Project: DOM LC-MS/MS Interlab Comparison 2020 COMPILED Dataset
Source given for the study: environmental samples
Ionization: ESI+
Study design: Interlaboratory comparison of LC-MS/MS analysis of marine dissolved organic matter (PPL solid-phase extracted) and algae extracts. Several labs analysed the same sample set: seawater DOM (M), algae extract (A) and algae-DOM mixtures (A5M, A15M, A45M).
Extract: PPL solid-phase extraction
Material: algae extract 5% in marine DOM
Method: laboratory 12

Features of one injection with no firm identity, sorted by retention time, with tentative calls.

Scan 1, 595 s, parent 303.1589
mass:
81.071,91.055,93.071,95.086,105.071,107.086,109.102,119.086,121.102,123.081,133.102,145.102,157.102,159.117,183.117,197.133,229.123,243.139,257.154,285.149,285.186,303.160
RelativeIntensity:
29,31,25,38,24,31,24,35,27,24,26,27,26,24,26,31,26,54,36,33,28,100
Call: Composition C18H23O4+; not identified further.
Peak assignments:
- 81.071: C6H9+
- 91.055: C7H7+
- 93.071: C7H9+
- 95.086: C7H11+
- 105.071: C8H9+
- 107.086: C8H11+
- 109.102: C8H13+
- 119.086: C9H11+
- 157.102: C12H13+
- 159.117: C12H15+
- 183.117: C14H15+
- 197.133: C15H17+
- 229.123: C15H17O2+ (C3H6O2 lost)
- 303.160: precursor

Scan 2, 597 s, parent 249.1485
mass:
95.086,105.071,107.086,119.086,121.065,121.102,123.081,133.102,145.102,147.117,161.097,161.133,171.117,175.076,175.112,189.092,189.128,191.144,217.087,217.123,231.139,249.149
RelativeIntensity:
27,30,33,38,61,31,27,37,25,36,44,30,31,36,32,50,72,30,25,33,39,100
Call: Likely formula C15H20O3 ([M+H]+, ion C15H21O3+).
Peak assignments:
- 95.086: C7H11+
- 105.071: C8H9+
- 107.086: C8H11+
- 119.086: C9H11+
- 121.065: C8H9O+
- 147.117: C11H15+
- 161.097: C11H13O+ (C4H8O2 lost)
- 161.133: C12H17+ (C3H4O3 lost)
- 171.117: C13H15+ (C2H6O3 lost)
- 175.076: C11H11O2+ (C4H10O lost)
- 175.112: C12H15O+ (C3H6O2 lost)
- 189.092: C12H13O2+ (C3H8O lost)
- 189.128: C13H17O+ (C2H4O2 lost)
- 191.144: C13H19O+ (C2H2O2 lost)
- 231.139: C15H19O2+ (H2O lost)
- 249.149: precursor
Chance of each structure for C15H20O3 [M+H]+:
- Eremofortin B, C=C(C)C1CC2(C)C(=CC1=O)C1OC1C(O)C2C (0.30)
- not listed (0.70)

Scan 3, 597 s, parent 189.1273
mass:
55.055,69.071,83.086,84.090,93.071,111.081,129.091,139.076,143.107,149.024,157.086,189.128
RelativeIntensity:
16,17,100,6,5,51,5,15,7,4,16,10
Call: Likely formula C13H16O ([M+H]+, ion C13H17O+).
Peak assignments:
- 55.055: C4H7+
- 69.071: C5H9+
- 83.086: C6H11+
- 93.071: C7H9+ (C6H8O lost)
- 111.081: C7H11O+ (C6H6 lost)
- 189.128: precursor

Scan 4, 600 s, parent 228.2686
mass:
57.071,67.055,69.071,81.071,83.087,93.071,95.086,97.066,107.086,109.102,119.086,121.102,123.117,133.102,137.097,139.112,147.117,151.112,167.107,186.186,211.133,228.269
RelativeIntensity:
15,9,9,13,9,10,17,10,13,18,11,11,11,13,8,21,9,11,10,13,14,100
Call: Best ion formula, uncertain: C15H34N+.

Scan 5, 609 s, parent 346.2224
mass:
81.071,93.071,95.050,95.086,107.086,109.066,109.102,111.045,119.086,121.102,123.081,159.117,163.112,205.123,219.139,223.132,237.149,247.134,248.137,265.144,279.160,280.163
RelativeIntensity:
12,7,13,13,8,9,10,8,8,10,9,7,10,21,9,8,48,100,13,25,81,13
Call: Likely formula C17H28O6 ([M+NH4]+, ion C17H32NO6+).

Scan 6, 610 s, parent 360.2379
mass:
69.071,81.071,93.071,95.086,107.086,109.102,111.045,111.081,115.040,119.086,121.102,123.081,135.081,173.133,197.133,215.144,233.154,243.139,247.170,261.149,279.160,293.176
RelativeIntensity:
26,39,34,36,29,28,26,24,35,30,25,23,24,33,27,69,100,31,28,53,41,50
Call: Likely formula C18H30O6 ([M+NH4]+, ion C18H34NO6+).
Peak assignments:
- 69.071: C5H9+
- 81.071: C6H9+
- 93.071: C7H9+
- 95.086: C7H11+
- 107.086: C8H11+
- 109.102: C8H13+
- 111.045: C6H7O2+
- 111.081: C7H11O+
- 115.040: C5H7O3+
- 119.086: C9H11+
- 173.133: C13H17+
- 197.133: C15H17+
- 215.144: C15H19O+
- 279.160: C16H23O4+ (C2H11NO2 lost)
- 293.176: C17H25O4+ (CH9NO2 lost)

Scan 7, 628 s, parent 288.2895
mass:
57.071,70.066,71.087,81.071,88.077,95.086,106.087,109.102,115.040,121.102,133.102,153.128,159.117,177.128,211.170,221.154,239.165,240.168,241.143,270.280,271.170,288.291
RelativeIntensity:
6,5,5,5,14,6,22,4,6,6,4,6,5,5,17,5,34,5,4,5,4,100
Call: Composition C17H38NO2+; not identified further.

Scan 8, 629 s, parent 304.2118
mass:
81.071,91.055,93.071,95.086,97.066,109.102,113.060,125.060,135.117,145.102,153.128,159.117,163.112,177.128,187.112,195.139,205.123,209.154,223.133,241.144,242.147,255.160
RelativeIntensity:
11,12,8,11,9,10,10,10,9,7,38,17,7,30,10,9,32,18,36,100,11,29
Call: Likely formula C15H26O5 ([M+NH4]+, ion C15H30NO5+).
Peak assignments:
- 81.071: C6H9+
- 91.055: C7H7+
- 93.071: C7H9+
- 95.086: C7H11+
- 97.066: C6H9O+
- 109.102: C8H13+
- 113.060: C6H9O2+
- 125.060: C7H9O2+
- 135.117: C10H15+
- 153.128: C10H17O+
- 159.117: C12H15+
- 163.112: C11H15O+
- 177.128: C12H17O+
- 187.112: C13H15O+
- 195.139: C12H19O2+
- 205.123: C13H17O2+ (C2H13NO3 lost)
- 209.154: C13H21O2+ (C2H9NO3 lost)
- 223.133: C13H19O3+ (C2H11NO2 lost)

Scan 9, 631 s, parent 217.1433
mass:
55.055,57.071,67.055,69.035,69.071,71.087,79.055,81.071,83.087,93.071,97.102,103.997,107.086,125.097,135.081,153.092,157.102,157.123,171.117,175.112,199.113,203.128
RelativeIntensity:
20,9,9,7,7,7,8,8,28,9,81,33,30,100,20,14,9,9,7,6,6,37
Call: Tentatively Dimethyl azelate, COC(=O)CCCCCCCC(=O)OC (C11H20O4, [M+H]+). Likely class: Fatty Acyls.
Peak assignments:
- 55.055: C4H7+
- 57.071: C4H9+
- 67.055: C5H7+
- 69.035: C4H5O+
- 69.071: C5H9+
- 71.087: C5H11+
- 79.055: C6H7+
- 81.071: C6H9+
- 83.087: C6H11+
- 93.071: C7H9+
- 97.102: C7H13+
- 107.086: C8H11+
- 125.097: C8H13O+ (C3H8O3 lost)
- 153.092: C9H13O2+ (C2H8O2 lost)
- 157.123: C9H17O2+ (C2H4O2 lost)
- 203.128: C10H19O4+ (CH2 lost)
Chance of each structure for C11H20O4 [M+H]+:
- Dimethyl azelate, COC(=O)CCCCCCCC(=O)OC (0.68)
- 10-Methoxy-10-oxodecanoic acid, COC(=O)CCCCCCCCC(=O)O (0.04)
- not listed (0.28)

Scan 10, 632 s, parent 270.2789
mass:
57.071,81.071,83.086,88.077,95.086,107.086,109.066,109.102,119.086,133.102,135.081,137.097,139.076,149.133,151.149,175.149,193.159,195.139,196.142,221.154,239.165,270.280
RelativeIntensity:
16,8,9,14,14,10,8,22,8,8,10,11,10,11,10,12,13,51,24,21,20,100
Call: Composition C17H36NO+; not identified further. Another ion of the same compound would help confirm this.

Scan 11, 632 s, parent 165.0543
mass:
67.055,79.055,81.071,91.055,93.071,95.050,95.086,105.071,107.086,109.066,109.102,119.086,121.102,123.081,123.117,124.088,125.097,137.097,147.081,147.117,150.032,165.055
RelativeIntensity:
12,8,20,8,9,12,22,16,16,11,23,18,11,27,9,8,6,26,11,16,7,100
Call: Composition C9H9O3+; not identified further.

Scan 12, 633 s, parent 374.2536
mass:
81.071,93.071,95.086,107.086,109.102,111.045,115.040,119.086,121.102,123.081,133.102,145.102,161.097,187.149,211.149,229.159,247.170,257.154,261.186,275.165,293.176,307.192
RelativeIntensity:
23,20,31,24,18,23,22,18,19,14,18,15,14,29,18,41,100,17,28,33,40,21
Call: Likely formula C19H32O6 ([M+NH4]+, ion C19H36NO6+).
Peak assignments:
- 81.071: C6H9+
- 93.071: C7H9+
- 95.086: C7H11+
- 107.086: C8H11+
- 109.102: C8H13+
- 111.045: C6H7O2+
- 115.040: C5H7O3+
- 119.086: C9H11+
- 161.097: C11H13O+
- 187.149: C14H19+
- 211.149: C16H19+
- 229.159: C16H21O+
- 261.186: C17H25O2+
- 307.192: C18H27O4+ (CH9NO2 lost)

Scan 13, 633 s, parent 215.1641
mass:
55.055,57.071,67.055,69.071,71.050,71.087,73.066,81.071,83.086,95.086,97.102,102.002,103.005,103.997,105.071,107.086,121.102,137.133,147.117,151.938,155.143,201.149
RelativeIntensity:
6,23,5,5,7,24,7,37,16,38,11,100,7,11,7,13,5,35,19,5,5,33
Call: Likely formula C12H22O3 ([M+H]+, ion C12H23O3+).
Peak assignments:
- 55.055: C4H7+
- 57.071: C4H9+
- 67.055: C5H7+
- 69.071: C5H9+
- 71.050: C4H7O+
- 71.087: C5H11+
- 73.066: C4H9O+
- 81.071: C6H9+
- 83.086: C6H11+
- 95.086: C7H11+
- 97.102: C7H13+
- 105.071: C8H9+
- 107.086: C8H11+
- 137.133: C10H17+ (C2H6O3 lost)
- 147.117: C11H15+ (CH8O3 lost)
- 155.143: C10H19O+ (C2H4O2 lost)
- 201.149: C11H21O3+ (CH2 lost)

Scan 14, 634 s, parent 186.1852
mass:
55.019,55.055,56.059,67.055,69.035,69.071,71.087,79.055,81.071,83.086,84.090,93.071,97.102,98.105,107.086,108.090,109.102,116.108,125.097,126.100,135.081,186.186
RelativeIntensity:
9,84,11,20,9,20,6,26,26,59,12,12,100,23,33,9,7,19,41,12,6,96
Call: Likely formula C11H23NO ([M+H]+, ion C11H24NO+).
Peak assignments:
- 55.019: C3H3O+
- 55.055: C4H7+
- 67.055: C5H7+
- 69.035: C4H5O+
- 69.071: C5H9+
- 71.087: C5H11+
- 79.055: C6H7+
- 81.071: C6H9+
- 83.086: C6H11+
- 93.071: C7H9+ (C4H15NO lost)
- 97.102: C7H13+ (C4H11NO lost)
- 109.102: C8H13+ (C3H11NO lost)
- 116.108: C6H14NO+ (C5H10 lost)
- 186.186: precursor
Chance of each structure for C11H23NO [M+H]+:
- 1-amino-4,8-dimethylnon-7-en-2-ol, CC(C)=CCCC(C)CC(O)CN (0.27)
- 1,2-dimethyl-2-(methylamino)-3-propan-2-ylcyclopentan-1-ol, CNC1(C)C(C(C)C)CCC1(C)O (0.12)
- not listed (0.61)

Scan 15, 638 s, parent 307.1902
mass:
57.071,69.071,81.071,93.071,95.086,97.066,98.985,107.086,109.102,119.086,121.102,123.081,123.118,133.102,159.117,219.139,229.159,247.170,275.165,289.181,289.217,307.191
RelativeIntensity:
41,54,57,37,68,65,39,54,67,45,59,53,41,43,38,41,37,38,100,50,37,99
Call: Composition C18H27O4+; not identified further.
Peak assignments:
- 57.071: C4H9+
- 69.071: C5H9+
- 81.071: C6H9+
- 93.071: C7H9+
- 95.086: C7H11+
- 97.066: C6H9O+
- 107.086: C8H11+
- 109.102: C8H13+
- 119.086: C9H11+
- 123.118: C9H15+
- 159.117: C12H15+
- 219.139: C14H19O2+ (C4H8O2 lost)
- 229.159: C16H21O+ (C2H6O3 lost)
- 247.170: C16H23O2+ (C2H4O2 lost)
- 307.191: precursor
